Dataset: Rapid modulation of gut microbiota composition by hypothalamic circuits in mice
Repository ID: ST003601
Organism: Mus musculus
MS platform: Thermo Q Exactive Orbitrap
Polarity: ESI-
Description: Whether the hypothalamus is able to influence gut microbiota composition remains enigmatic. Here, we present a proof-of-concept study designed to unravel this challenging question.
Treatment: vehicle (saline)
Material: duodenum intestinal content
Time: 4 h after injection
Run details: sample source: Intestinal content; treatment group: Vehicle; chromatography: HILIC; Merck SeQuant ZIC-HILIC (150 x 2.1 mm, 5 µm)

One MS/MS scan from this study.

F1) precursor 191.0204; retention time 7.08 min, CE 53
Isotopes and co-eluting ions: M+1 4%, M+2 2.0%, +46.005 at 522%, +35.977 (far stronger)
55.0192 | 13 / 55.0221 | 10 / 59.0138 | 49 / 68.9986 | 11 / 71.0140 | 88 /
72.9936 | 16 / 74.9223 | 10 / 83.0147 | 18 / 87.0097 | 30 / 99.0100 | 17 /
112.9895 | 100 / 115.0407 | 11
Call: Ion formula probably C6H7O7-. A better scan would help confirm this.
Assigned peaks: 55.0192 = C3H3O- loss of C3H4O6; 59.0138 = C2H3O2- loss of C4H4O5; 68.9986 = C3HO2- loss of C3H6O5; 71.0140 = C3H3O2- loss of C3H4O5; 72.9936 = C2HO3- loss of C4H6O4; 83.0147 = C4H3O2- loss of C2H4O5; 87.0097 = C3H3O3- loss of C3H4O4
